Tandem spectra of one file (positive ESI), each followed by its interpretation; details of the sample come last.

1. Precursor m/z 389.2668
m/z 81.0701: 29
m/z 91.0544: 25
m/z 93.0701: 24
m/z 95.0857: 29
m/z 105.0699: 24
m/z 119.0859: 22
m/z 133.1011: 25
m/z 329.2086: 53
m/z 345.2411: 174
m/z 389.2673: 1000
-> Ion formula probably C22H38NaO4+. Eluted at 13.0 min.
Peak formulas, by exact mass: 389.2673 C22H38NaO4+ precursor; 345.2411 C20H34NaO3+ (C2H4O lost); 329.2086 C19H30NaO3+ (C3H8O lost); 133.1011 C10H13+; 119.0859 C9H11+; 105.0699 C8H9+; 95.0857 C7H11+; 93.0701 C7H9+; 91.0544 C7H7+; 81.0701 C6H9+

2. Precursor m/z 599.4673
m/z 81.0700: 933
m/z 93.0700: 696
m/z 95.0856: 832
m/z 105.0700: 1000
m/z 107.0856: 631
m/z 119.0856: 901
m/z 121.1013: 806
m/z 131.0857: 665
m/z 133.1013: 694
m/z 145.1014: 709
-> Ion formula C38H63O5+; adduct and structure open. A better scan would help confirm this. Eluted at 12.9 min.
Peak formulas, by exact mass: 145.1014 C11H13+; 133.1013 C10H13+; 131.0857 C10H11+; 119.0856 C9H11+; 107.0856 C8H11+; 105.0700 C8H9+; 95.0856 C7H11+; 93.0700 C7H9+; 81.0700 C6H9+

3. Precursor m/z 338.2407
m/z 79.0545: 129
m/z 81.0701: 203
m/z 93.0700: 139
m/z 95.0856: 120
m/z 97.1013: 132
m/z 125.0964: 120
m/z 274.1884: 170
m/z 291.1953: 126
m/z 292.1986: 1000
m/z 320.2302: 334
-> Ion formula C20H33O4+; adduct and structure open. The selected precursor is its M+1 isotope peak. Eluted at 12.9 min.

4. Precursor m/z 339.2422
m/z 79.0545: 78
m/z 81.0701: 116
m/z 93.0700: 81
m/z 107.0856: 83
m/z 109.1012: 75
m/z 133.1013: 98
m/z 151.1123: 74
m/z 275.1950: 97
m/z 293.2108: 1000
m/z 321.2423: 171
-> Low-mass fragments fit 151.1123 C10H15O+, 133.1013 C10H13+, 109.1012 C8H13+, 107.0856 C8H11+, 93.0700 C7H9+, 81.0701 C6H9+, 79.0545 C6H7+. Eluted at 13.0 min.

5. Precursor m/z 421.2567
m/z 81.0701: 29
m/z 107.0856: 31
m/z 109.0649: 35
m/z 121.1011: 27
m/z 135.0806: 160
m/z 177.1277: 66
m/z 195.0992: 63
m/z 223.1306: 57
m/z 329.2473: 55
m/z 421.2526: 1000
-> Candidate ion formulas, none certain: C22H38NaO6+, score 0.16. Low-mass fragments fit 135.0806 C9H11O+, 109.0649 C7H9O+, 107.0856 C8H11+, 81.0701 C6H9+. Eluted at 12.8 min.

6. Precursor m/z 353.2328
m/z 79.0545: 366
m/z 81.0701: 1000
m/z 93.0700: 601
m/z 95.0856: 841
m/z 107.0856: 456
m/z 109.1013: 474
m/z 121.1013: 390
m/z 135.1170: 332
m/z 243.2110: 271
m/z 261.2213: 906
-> Ion formula probably C20H33O5+. Eluted at 13.0 min.
Peak formulas, by exact mass: 261.2213 C18H29O+ (C2H4O4 lost); 243.2110 C18H27+ (C2H6O5 lost); 135.1170 C10H15+; 109.1013 C8H13+; 107.0856 C8H11+; 95.0856 C7H11+; 93.0700 C7H9+; 81.0701 C6H9+; 79.0545 C6H7+

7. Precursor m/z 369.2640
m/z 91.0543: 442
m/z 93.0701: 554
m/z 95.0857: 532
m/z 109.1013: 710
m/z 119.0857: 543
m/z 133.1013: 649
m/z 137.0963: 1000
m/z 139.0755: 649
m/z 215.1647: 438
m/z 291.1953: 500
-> Ion C21H37O5+, likely [M+H]+ of C21H36O5; structure open. Eluted at 12.8 min.
Peak formulas, by exact mass: 291.1953 C18H27O3+ (C3H10O2 lost); 215.1647 C12H23O3+ (C9H14O2 lost); 139.0755 C8H11O2+; 137.0963 C9H13O+; 133.1013 C10H13+; 119.0857 C9H11+; 109.1013 C8H13+; 95.0857 C7H11+; 93.0701 C7H9+; 91.0543 C7H7+

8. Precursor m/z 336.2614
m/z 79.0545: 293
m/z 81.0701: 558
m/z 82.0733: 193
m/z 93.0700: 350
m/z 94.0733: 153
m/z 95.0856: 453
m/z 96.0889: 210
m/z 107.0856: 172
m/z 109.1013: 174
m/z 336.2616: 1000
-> Ion formula C21H35O3+; adduct and structure open. The selected precursor is its M+1 isotope peak. Eluted at 12.9 min.

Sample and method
Study organism: Solanum lycopersicum
Instrument: Q Exactive
Method: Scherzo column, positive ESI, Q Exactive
Extract: methanol-water (1:1)
Project: Tomato Endophyte Positive Mode
